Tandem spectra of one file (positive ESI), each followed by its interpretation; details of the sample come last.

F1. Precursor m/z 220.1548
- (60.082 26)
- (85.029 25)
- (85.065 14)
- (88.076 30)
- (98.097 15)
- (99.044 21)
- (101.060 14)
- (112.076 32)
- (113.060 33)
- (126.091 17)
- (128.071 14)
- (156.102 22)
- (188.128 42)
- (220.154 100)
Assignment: Ion C10H22NO4+, likely [M+H]+ of C10H21NO4; structure open. It comes off at 49 s.
Fragment ions: 60.082 C3H10N+; 85.029 C4H5O2+; 85.065 C5H9O+; 88.076 C4H10NO+; 98.097 C6H12N+; 99.044 C5H7O2+; 101.060 C5H9O2+; 112.076 C6H10NO+; 113.060 C6H9O2+; 126.091 C7H12NO+ loss of C3H10O3; 156.102 C8H14NO2+ loss of C2H8O2; 188.128 C9H18NO3+ loss of CH4O; 220.154 C10H22NO4+ precursor

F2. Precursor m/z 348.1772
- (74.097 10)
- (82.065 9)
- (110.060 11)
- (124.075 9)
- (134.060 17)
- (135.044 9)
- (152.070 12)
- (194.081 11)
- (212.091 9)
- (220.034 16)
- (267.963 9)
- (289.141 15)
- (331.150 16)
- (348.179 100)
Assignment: Tentative composition C14H26N3O7+. This scan alone may not settle the call. It comes off at 50 s.
Fragment ions: 74.097 C4H12N+; 82.065 C5H8N+; 110.060 C6H8NO+; 124.075 C7H10NO+; 134.060 C8H8NO+; 135.044 C8H7O2+; 220.034 C6H8N2O7+•; 289.141 C12H21N2O6+ loss of C2H5NO; 348.179 C14H26N3O7+ precursor

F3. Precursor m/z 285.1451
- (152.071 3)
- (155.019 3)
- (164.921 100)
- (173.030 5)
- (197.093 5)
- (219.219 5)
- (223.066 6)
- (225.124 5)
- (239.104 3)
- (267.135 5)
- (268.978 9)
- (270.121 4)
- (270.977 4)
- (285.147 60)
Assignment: Tentative composition C13H21N2O5+. This scan alone may not settle the call. Some main peaks are unassigned, so the spectrum may be mixed. It comes off at 50 s.

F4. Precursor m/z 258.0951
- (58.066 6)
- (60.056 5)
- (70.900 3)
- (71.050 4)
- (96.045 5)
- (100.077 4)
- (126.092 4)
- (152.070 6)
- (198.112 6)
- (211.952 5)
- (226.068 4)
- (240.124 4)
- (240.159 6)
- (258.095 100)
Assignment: Ion C9H17NNaO6+, likely [M+Na]+ of C9H17NO6; structure open. Likely class: Organooxygen compounds. This ion alone may not settle the call. It comes off at 50 s.
Fragment ions: 58.066 C3H8N+; 71.050 C4H7O+; 96.045 C5H6NO+; 100.077 C5H10NO+; 126.092 C7H12NO+; 152.070 C8H10NO2+; 258.095 C9H17NNaO6+ precursor

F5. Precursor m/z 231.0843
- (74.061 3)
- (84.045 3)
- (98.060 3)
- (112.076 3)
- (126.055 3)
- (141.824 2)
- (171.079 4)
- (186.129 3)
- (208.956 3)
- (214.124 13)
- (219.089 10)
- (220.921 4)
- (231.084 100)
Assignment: Small ions: 126.055 C6H8NO2+, 112.076 C6H10NO+, 98.060 C5H8NO+, 84.045 C4H6NO+, 74.061 C3H8NO+. Possible markers: 84.045 (glutamate or glutamine fragment). Formula: undetermined. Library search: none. It comes off at 51 s.

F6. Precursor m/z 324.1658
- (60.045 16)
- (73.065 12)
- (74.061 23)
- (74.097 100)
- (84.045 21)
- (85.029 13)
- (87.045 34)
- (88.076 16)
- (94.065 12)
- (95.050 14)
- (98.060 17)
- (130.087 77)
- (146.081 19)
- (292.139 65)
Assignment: Ion C13H26NO8+, likely [M+H]+ of C13H25NO8; structure open. It comes off at 51 s.
Fragment ions: 60.045 C2H6NO+; 73.065 C4H9O+; 74.061 C3H8NO+; 74.097 C4H12N+; 84.045 C4H6NO+; 85.029 C4H5O2+; 87.045 C4H7O2+; 88.076 C4H10NO+; 94.065 C6H8N+; 95.050 C6H7O+; 98.060 C5H8NO+; 130.087 C6H12NO2+; 146.081 C6H12NO3+; 292.139 C12H22NO7+ loss of CH4O

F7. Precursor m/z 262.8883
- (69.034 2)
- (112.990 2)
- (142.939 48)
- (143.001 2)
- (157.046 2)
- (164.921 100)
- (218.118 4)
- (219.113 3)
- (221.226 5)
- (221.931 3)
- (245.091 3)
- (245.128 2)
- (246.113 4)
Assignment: Likely inorganic or metal-containing ion. It comes off at 51 s.

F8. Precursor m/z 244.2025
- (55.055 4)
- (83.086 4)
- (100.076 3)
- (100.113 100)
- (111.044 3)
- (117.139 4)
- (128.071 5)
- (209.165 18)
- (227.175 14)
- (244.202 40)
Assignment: Tentatively N'-(6-aminohexyl)hexanediamide, NCCCCCCNC(=O)CCCCC(N)=O (C12H25N3O2, [M+H]+). It comes off at 51 s.
Fragment ions: 83.086 C6H11+; 100.113 C6H14N+; 128.071 C6H10NO2+; 209.165 C12H21N2O+ loss of H2O + NH3; 227.175 C12H23N2O2+ loss of NH3; 244.202 C12H26N3O2+ precursor
Structure candidates for C12H25N3O2 [M+H]+, most likely first: N'-(6-aminohexyl)hexanediamide, NCCCCCCNC(=O)CCCCC(N)=O: 0.52; something else: 0.48

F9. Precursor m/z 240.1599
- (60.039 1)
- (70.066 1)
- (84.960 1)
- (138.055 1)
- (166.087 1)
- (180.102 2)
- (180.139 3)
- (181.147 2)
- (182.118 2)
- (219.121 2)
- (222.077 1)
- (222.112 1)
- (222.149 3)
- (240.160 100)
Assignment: Ion C13H22NO3+, likely [M+H]+ of C13H21NO3; structure open. It comes off at 52 s.
Fragment ions: 70.066 C4H8N+; 138.055 C7H8NO2+; 166.087 C9H12NO2+ loss of C4H10O; 180.102 C10H14NO2+ loss of C3H8O; 180.139 C11H18NO+ loss of C2H4O2; 182.118 C10H16NO2+ loss of C3H6O; 222.149 C13H20NO2+ loss of H2O; 240.160 C13H22NO3+ precursor

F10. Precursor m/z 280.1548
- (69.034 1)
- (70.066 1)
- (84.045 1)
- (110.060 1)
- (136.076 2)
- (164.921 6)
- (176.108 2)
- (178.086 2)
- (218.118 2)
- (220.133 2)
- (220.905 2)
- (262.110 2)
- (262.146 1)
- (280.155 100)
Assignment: Ion formula C15H22NO4+; adduct and structure open. It comes off at 53 s.
Fragment ions: 69.034 C4H5O+; 70.066 C4H8N+; 84.045 C4H6NO+; 110.060 C6H8NO+; 136.076 C8H10NO+; 176.108 C11H14NO+; 178.086 C10H12NO2+; 218.118 C13H16NO2+ loss of C2H6O2; 220.133 C13H18NO2+ loss of C2H4O2; 262.146 C15H20NO3+ loss of H2O; 280.155 C15H22NO4+ precursor

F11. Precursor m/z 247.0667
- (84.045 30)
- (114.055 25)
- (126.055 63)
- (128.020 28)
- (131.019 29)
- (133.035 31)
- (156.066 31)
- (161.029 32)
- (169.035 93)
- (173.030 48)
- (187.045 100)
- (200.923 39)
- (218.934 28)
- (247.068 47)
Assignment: Mass differences fit C2H4O2 to 187.045. Formula: undetermined. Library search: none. It comes off at 53 s.

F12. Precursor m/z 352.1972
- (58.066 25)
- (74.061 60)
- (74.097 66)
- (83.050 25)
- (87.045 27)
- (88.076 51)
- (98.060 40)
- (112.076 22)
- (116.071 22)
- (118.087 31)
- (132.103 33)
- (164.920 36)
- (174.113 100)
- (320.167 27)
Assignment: Ion C15H30NO8+, likely [M+H]+ of C15H29NO8; structure open. This scan alone may not settle the call. It comes off at 53 s.
Fragment ions: 58.066 C3H8N+; 74.061 C3H8NO+; 74.097 C4H12N+; 83.050 C5H7O+; 87.045 C4H7O2+; 88.076 C4H10NO+; 98.060 C5H8NO+; 112.076 C6H10NO+; 116.071 C5H10NO2+; 118.087 C5H12NO2+; 132.103 C6H14NO2+; 174.113 C8H16NO3+

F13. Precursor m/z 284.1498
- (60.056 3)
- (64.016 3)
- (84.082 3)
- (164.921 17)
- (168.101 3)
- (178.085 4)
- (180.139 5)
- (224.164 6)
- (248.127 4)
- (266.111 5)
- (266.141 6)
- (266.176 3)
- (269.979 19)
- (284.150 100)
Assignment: Tentative composition C14H22NO5+. This scan alone may not settle the call. It comes off at 53 s.

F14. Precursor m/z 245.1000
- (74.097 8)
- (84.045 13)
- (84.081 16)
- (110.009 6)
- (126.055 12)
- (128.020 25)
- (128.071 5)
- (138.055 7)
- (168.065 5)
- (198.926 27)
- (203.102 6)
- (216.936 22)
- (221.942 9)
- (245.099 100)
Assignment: Small ions: 138.055 C7H8NO2+, 128.071 C6H10NO2+, 126.055 C6H8NO2+, 84.081 C5H10N+, 84.045 C4H6NO+, 74.097 C4H12N+. Possible markers: 84.081 (lysine or pipecolate immonium), 84.045 (glutamate or glutamine fragment). Formula: undetermined. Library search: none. It comes off at 54 s.

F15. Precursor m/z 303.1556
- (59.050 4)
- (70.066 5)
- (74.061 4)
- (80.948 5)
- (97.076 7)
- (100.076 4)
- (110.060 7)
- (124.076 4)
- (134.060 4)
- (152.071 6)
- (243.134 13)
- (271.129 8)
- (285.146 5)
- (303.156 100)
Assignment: Ion C13H23N2O6+, likely [M+H]+ of C13H22N2O6; structure open. It comes off at 54 s.
Fragment ions: 59.050 C3H7O+; 70.066 C4H8N+; 74.061 C3H8NO+; 97.076 C5H9N2+; 100.076 C5H10NO+; 110.060 C6H8NO+; 124.076 C7H10NO+; 134.060 C8H8NO+; 152.071 C8H10NO2+; 285.146 C13H21N2O5+ loss of H2O; 303.156 C13H23N2O6+ precursor

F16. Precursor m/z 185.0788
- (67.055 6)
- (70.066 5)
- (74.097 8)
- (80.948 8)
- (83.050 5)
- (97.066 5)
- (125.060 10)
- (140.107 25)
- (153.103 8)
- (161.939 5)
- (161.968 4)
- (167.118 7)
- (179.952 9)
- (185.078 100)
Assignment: Formula: undetermined. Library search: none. It comes off at 55 s.

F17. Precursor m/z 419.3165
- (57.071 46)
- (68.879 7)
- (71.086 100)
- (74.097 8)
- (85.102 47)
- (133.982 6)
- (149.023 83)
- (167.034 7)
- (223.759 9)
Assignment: Ion C26H43O4+, likely [M+H]+ of C26H42O4; structure open. Likely class: Benzene and substituted derivatives. It comes off at 55 s.
Fragment ions: 57.071 C4H9+; 71.086 C5H11+; 85.102 C6H13+; 149.023 C8H5O3+; 167.034 C8H7O4+
Structure candidates for C26H42O4 [M+H]+, most likely first: Diisononyl phthalate, CC(C)CCCCCCOC(=O)c1ccccc1C(=O)OCCCCCCC(C)C: 0.30; Bis(3,5,5-trimethylhexyl) phthalate, CC(CCOC(=O)c1ccccc1C(=O)OCCC(C)CC(C)(C)C)CC(C)(C)C: 0.05; bis(2,4-dimethylheptyl) benzene-1,2-dicarboxylate, CCCC(C)CC(C)COC(=O)c1ccccc1C(=O)OCC(C)CC(C)CCC: 0.03; something else: 0.62

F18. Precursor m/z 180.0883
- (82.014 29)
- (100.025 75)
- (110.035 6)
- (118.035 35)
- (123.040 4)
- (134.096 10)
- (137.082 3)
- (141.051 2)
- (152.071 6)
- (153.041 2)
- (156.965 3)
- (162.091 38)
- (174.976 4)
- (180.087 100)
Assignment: Tentative composition C7H10N5O+. The call may need more than this one scan. It comes off at 55 s.
Fragment ions: 110.035 C4H4N3O+ loss of C3H6N2; 137.082 C6H9N4+ loss of HNCO; 180.087 C7H10N5O+ precursor
Structure candidates for C7H9N5O [M+H]+, most likely first: CN(C)c1nc2nc[nH]c2c(=O)[nH]1: 0.26; something else: 0.74

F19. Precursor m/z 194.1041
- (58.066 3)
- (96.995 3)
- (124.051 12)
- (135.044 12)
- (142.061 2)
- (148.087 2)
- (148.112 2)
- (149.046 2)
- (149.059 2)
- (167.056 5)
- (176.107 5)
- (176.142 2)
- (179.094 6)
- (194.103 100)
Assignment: Tentative composition C8H12N5O+. The call may need more than this one scan. It comes off at 56 s.

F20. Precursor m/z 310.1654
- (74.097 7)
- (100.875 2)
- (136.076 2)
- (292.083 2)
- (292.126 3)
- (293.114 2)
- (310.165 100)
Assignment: Tentative composition C16H24NO5+. This scan alone may not settle the call. It comes off at 56 s.

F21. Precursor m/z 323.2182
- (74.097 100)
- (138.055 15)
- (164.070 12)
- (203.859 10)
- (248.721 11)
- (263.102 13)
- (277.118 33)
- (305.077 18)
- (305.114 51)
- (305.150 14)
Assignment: Small ions: 74.097 C4H12N+. Formula: undetermined. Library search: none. It comes off at 56 s.

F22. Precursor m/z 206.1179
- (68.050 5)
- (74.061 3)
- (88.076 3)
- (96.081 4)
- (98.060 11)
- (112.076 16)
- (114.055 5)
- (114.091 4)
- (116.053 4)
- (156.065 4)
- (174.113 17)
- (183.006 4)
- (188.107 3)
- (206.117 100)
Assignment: Tentative composition C12H16NO2+. It comes off at 57 s.
Fragment ions: 68.050 C4H6N+; 74.061 C3H8NO+; 88.076 C4H10NO+; 96.081 C6H10N+; 98.060 C5H8NO+; 112.076 C6H10NO+ loss of C6H6O; 114.055 C5H8NO2+ loss of C7H8; 114.091 C6H12NO+ loss of C6H4O; 188.107 C12H14NO+ loss of H2O; 206.117 C12H16NO2+ precursor

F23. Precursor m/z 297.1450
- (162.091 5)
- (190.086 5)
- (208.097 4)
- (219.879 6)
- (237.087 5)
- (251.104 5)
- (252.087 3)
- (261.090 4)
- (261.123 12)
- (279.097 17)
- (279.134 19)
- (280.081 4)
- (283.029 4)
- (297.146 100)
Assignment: Ion C14H21N2O5+, likely [M+H]+ of C14H20N2O5; structure open. This scan alone may not settle the call. It comes off at 57 s.
Fragment ions: 162.091 C10H12NO+; 190.086 C11H12NO2+; 208.097 C11H14NO3+ loss of C3H7NO2; 237.087 C11H13N2O4+ loss of C3H8O; 251.104 C12H15N2O4+ loss of C2H6O; 279.134 C14H19N2O4+ loss of H2O; 297.146 C14H21N2O5+ precursor

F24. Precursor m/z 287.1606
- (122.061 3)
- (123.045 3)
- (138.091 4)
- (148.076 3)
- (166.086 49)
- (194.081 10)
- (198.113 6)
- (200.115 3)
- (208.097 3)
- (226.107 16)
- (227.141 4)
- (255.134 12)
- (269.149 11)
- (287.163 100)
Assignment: Small ions: 138.091 C8H12NO+, 123.045 C7H7O2+, 122.061 C7H8NO+. Formula: undetermined. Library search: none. It comes off at 58 s.

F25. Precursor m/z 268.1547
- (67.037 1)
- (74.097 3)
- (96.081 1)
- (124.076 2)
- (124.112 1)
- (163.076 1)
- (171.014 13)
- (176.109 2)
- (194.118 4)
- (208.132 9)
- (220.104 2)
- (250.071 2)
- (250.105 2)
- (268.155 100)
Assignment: Tentative composition C14H22NO4+. This scan alone may not settle the call. It comes off at 58 s.

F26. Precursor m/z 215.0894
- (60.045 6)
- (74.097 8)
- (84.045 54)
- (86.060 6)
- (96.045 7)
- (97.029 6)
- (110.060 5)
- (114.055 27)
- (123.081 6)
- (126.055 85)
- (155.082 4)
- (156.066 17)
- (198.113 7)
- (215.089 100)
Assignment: Small ions: 156.066 C7H10NO3+, 110.060 C6H8NO+, 96.045 C5H6NO+, 86.060 C4H8NO+, 84.045 C4H6NO+, 60.045 C2H6NO+. Possible markers: 84.045 (glutamate or glutamine fragment). Formula: undetermined. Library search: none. It comes off at 58 s.

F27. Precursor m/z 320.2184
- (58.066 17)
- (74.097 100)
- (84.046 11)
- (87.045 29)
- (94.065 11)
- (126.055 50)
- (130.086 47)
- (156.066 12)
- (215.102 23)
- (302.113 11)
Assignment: Tentative composition C14H30N3O5+. This ion alone may not settle the call. It comes off at 60 s.
Fragment ions: 58.066 C3H8N+; 74.097 C4H12N+; 84.046 C4H6NO+; 87.045 C4H7O2+; 94.065 C6H8N+; 126.055 C6H8NO2+; 130.086 C6H12NO2+; 156.066 C7H10NO3+

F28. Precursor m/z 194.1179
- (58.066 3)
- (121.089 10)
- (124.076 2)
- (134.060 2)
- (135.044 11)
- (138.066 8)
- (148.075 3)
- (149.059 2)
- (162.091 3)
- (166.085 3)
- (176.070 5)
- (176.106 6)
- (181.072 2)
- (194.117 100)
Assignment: Ion C11H16NO2+, likely [M+H]+ of C11H15NO2; structure open. It comes off at 60 s.

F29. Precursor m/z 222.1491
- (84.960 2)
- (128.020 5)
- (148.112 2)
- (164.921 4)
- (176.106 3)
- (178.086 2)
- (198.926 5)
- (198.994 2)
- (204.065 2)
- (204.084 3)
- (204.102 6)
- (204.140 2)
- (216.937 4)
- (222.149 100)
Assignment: Tentative composition C13H20NO2+. This ion alone may not settle the call. It comes off at 61 s.

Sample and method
Source given for the study: environmental samples
MS platform: Q Exactive HF
Preparation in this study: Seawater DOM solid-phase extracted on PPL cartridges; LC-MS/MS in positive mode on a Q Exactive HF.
Sample metadata: material: seawater dissolved organic matter; method: LC-MS/MS positive mode, Q Exactive HF; extract: PPL solid-phase extraction; setting: ocean cast 67
Title: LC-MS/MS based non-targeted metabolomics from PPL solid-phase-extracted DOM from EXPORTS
Keywords: DOM, LC-MS/MS
Accession: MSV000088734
